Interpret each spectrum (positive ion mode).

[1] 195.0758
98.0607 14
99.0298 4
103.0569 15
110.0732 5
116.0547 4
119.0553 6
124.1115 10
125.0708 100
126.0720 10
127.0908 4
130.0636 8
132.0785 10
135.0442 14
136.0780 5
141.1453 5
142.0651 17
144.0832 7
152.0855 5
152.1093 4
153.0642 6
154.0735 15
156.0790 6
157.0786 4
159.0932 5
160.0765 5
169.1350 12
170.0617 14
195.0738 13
Likely formula C9H10N2O3 ([M+H]+, ion C9H11N2O3+). A better scan would help confirm this. Confidence 0.78. It comes off at 2.0 min.
Annotated peaks: 98.0607 C5H8NO+ (loss of C4H3NO2); 125.0708 C6H9N2O+ (loss of C3H2O2); 135.0442 C8H7O2+ (loss of CH4N2O); 154.0735 C7H10N2O2+•; 195.0738 C9H11N2O3+ (precursor)

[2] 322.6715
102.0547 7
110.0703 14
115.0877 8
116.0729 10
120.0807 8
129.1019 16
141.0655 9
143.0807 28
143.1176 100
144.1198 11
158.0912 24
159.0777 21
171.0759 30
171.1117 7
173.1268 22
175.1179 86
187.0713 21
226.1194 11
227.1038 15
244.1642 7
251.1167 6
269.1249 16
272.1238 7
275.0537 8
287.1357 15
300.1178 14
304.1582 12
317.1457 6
Fragments with one fitting formula: 120.0807 C8H10N+, 110.0703 C5H8N3+, 102.0547 C4H8NO2+. Formula: undetermined. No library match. It comes off at 2.2 min.

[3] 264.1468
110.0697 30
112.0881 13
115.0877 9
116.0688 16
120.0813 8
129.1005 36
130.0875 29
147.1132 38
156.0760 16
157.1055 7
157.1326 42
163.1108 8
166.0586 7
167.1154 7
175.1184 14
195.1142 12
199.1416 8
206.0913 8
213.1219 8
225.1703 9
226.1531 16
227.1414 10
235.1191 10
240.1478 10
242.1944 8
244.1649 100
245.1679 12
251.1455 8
Fragments with one fitting formula: 120.0813 C8H10N+. Formula: undetermined. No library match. It comes off at 2.0 min.

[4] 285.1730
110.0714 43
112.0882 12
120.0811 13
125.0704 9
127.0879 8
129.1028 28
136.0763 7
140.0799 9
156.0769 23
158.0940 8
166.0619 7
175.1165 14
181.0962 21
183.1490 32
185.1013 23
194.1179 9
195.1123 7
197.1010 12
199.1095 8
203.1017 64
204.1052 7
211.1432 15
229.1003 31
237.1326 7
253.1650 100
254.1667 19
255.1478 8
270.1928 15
Fragments with one fitting formula: 136.0763 C8H10NO+, 129.1028 C6H13N2O+, 120.0811 C8H10N+. Formula: undetermined. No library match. It comes off at 2.0 min.

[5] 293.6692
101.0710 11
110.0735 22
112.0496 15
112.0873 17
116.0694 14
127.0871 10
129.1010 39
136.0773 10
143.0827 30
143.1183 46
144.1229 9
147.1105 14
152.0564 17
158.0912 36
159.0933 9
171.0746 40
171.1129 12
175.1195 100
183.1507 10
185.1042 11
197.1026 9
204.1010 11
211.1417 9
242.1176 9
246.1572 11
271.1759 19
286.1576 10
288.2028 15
Formula: undetermined. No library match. It comes off at 2.0 min.

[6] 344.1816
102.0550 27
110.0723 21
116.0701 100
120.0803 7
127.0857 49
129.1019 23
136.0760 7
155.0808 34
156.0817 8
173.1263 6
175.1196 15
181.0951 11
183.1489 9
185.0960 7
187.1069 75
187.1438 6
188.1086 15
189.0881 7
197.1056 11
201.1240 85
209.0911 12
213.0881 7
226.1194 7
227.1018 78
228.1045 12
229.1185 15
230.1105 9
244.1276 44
Best ion formula, uncertain: C15H26N3O6+. Confidence 0.87. It comes off at 2.1 min.
Annotated peaks: 102.0550 C4H8NO2+; 116.0701 C5H10NO2+; 120.0803 C8H10N+; 127.0857 C6H11N2O+; 129.1019 C6H13N2O+; 136.0760 C8H10NO+; 155.0808 C7H11N2O2+; 183.1489 C10H19N2O+; 185.0960 C13H13O+; 187.1069 C8H15N2O3+; 187.1438 C9H19N2O2+; 201.1240 C9H17N2O3+; 209.0911 C10H13N2O3+; 227.1018 C10H15N2O4+; 229.1185 C10H17N2O4+; 244.1276 C10H18N3O4+

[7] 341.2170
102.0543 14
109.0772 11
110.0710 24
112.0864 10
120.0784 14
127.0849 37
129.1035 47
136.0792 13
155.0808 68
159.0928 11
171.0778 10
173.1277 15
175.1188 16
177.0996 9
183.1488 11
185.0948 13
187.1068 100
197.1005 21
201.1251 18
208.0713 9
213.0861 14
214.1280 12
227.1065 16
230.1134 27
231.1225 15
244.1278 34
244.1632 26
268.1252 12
Likely formula C16H28N4O4 ([M+H]+, ion C16H29N4O4+). Confidence 0.74. It comes off at 2.1 min.
Annotated peaks: 102.0543 C4H8NO2+; 110.0710 C5H8N3+; 112.0864 C5H10N3+; 155.0808 C7H11N2O2+; 173.1277 C8H17N2O2+; 175.1188 C6H15N4O2+; 183.1488 C10H19N2O+; 185.0948 C13H13O+; 187.1068 C8H15N2O3+; 213.0861 C9H13N2O4+; 230.1134 C9H16N3O4+; 244.1278 C10H18N3O4+ (loss of C6H11N)

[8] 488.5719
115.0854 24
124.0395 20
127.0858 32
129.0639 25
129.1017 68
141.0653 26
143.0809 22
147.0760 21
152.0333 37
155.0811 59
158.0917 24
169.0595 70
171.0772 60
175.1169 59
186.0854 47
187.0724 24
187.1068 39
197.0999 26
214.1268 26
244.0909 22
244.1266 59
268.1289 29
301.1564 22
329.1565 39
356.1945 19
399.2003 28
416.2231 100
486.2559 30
Fragments with one fitting formula: 158.0917 C6H12N3O2+, 147.0760 C5H11N2O3+, 143.0809 C6H11N2O2+, 141.0653 C6H9N2O2+, 124.0395 C6H6NO2+, 115.0854 C5H11N2O+. Formula: undetermined. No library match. It comes off at 2.1 min.

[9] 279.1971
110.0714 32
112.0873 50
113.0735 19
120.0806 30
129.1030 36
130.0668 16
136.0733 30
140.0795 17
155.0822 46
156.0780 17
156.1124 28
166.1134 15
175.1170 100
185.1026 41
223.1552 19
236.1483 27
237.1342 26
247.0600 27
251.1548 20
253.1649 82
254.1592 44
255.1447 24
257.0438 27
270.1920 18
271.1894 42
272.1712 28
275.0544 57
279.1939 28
Fragments with one fitting formula: 129.1030 C6H13N2O+. Formula: undetermined. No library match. It comes off at 2.1 min.

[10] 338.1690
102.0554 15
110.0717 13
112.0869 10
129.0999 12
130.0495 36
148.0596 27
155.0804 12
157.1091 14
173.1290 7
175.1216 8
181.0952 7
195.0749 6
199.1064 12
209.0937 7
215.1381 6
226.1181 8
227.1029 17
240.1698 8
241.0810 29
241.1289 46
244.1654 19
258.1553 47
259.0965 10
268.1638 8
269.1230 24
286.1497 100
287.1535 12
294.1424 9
Best ion formula, uncertain: C16H24N3O5+. This spectrum alone may not be enough to confirm it. Confidence 0.51. It comes off at 2.1 min.
Annotated peaks: 102.0554 C4H8NO2+; 110.0717 C5H8N3+; 112.0869 C5H10N3+; 130.0495 C5H8NO3+; 148.0596 C5H10NO4+; 155.0804 C7H11N2O2+; 173.1290 C8H17N2O2+; 175.1216 C11H15N2+; 195.0749 C9H11N2O3+; 199.1064 C9H15N2O3+; 215.1381 C10H19N2O3+; 226.1181 C10H16N3O3+; 227.1029 C10H15N2O4+; 240.1698 C12H22N3O2+ (loss of C4H2O3); 241.0810 C10H13N2O5+ (loss of C6H11N); 241.1289 C12H19NO4+•; 259.0965 C15H15O4+ (loss of CH9N3O); 268.1638 C13H22N3O3+ (loss of C3H2O2); 294.1424 C14H20N3O4+ (loss of C2H4O)
Candidates for C16H23N3O5 [M+H]+, with the chance of each: Val-Gly-Tyr, CC(C)C(N)C(=O)NCC(=O)NC(Cc1ccc(O)cc1)C(=O)O 0.18; other 0.82

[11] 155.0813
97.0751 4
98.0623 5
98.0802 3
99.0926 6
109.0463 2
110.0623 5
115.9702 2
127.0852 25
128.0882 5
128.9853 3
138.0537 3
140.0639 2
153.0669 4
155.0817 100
The ion is C7H11N2O2+. A better scan would help confirm this. It comes off at 2.1 min.

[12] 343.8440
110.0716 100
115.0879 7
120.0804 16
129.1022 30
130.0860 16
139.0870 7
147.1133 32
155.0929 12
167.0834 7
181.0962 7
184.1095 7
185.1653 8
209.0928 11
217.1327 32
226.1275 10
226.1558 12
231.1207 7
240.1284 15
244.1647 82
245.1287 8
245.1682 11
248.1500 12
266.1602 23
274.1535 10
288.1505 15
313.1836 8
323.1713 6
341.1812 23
Fragments with one fitting formula: 139.0870 C7H11N2O+, 129.1022 C6H13N2O+, 120.0804 C8H10N+. Formula: undetermined. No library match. It comes off at 2.4 min.

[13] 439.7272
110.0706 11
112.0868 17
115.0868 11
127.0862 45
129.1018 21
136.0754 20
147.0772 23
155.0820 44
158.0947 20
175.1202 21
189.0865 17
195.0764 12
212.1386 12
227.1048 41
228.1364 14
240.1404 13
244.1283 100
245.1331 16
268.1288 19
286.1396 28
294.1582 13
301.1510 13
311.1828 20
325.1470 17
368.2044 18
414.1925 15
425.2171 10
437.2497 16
Fragments with one fitting formula: 115.0868 C5H11N2O+, 110.0706 C5H8N3+. Formula: undetermined. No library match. It comes off at 2.0 min.

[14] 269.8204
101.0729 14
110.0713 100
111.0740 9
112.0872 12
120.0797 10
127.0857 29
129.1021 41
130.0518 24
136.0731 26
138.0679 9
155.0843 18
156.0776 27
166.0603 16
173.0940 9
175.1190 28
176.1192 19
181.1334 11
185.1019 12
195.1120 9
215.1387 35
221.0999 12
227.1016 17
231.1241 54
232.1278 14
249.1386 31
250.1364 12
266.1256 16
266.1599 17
Formula: undetermined. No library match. It comes off at 2.1 min.

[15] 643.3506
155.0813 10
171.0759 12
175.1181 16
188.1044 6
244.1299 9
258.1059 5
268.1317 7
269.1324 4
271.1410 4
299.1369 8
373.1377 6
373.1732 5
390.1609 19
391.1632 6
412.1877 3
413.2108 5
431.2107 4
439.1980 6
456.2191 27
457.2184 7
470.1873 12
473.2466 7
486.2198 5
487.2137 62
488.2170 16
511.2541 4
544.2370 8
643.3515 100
Best ion formula, uncertain: C26H47N10O9+. Confidence 0.77. It comes off at 1.9 min.
Annotated peaks: 155.0813 C7H11N2O2+; 171.0759 C7H11N2O3+; 175.1181 C6H15N4O2+; 390.1609 C14H24N5O8+; 412.1877 C11H26N9O8+; 413.2108 C12H29N8O8+; 470.1873 C19H28N5O9+; 487.2137 C19H31N6O9+; 544.2370 C19H32N10O9+•; 643.3515 C26H47N10O9+ (precursor)

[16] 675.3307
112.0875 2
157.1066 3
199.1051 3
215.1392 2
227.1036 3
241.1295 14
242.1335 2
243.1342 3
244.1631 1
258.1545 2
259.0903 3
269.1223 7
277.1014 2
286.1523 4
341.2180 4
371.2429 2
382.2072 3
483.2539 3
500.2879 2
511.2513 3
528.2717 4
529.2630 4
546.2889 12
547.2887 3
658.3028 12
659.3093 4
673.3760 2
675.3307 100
Likely formula C27H46N8O12 ([M+H]+, ion C27H47N8O12+). Confidence 0.87. It comes off at 2.2 min.
Annotated peaks: 112.0875 C5H10N3+; 215.1392 C10H19N2O3+; 241.1295 C10H17N4O3+; 258.1545 C10H20N5O3+; 500.2879 C26H38N5O5+; 658.3028 C27H44N7O12+ (loss of NH3); 659.3093 C27H45N7O12+•; 675.3307 C27H47N8O12+ (precursor)
Candidates for C27H46N8O12 [M+H]+, with the chance of each: CC(C)CC(NC(=O)C(CCC(=O)O)NC(=O)C(N)CCCN=C(N)N)C(=O)NC(CCC(=O)O)C(=O)NC(CCC(=O)O)C(=O)O 0.16; CCC(C)C(NC(=O)C(CCC(=O)O)NC(=O)C(N)CCCNC(=N)N)C(=O)NC(CCC(=O)O)C(=O)NC(CCC(=O)O)C(=O)O (in silico) 0.05; other 0.79

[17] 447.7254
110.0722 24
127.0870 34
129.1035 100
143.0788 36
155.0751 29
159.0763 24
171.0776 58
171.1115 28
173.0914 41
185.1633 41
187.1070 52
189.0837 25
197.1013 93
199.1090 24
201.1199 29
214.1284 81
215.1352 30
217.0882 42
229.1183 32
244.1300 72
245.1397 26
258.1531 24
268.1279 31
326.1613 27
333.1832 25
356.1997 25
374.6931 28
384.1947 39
Fragments with one fitting formula: 173.0914 C7H13N2O3+, 127.0870 C6H11N2O+. Formula: undetermined. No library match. It comes off at 2.1 min.

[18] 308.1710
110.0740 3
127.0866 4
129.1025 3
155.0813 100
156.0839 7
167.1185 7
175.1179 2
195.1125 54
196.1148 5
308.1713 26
Fragments with one fitting formula: 167.1185 C9H15N2O+. Formula candidates: C14H22N5O3+, score 0.42. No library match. It comes off at 2.2 min.

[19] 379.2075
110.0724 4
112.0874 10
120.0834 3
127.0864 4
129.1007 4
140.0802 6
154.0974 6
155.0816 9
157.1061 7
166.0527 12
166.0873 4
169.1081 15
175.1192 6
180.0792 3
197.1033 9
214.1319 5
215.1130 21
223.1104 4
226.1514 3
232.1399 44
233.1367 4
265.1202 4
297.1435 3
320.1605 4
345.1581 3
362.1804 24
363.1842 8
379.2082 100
[M+H]+ of C17H26N6O4; probably Arg-Gly-Phe, NC(N)=NCCCC(N)C(=O)NCC(=O)NC(Cc1ccccc1)C(=O)O or a near isomer. Confidence 0.71. It comes off at 2.2 min.
Annotated peaks: 112.0874 C5H10N3+; 127.0864 C6H11N2O+; 154.0974 C7H12N3O+; 155.0816 C7H11N2O2+; 166.0527 C11H6N2+•; 169.1081 C7H13N4O+; 175.1192 C6H15N4O2+; 197.1033 C8H13N4O2+; 215.1130 C8H15N4O3+; 226.1514 C6H20N5O4+; 232.1399 C8H18N5O3+; 265.1202 C14H13N6+; 297.1435 C15H17N6O+ (loss of C2H10O3); 320.1605 C16H22N3O4+ (loss of CH5N3); 362.1804 C17H24N5O4+ (loss of NH3); 379.2082 C17H27N6O4+ (precursor)
Candidates for C17H26N6O4 [M+H]+, with the chance of each: Arg-Gly-Phe, NC(N)=NCCCC(N)C(=O)NCC(=O)NC(Cc1ccccc1)C(=O)O 0.71; other 0.29

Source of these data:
Organism: Cutibacterium acnes
Mass spectrometer: maXis
Run details: medium: BHI liquid medium; strain: KPA171202; treatment: monoculture; method: C18 reversed phase, ESI positive, maXis Q-TOF; setting: anaerobic culture; material: culture supernatant XAD16 extract
Title: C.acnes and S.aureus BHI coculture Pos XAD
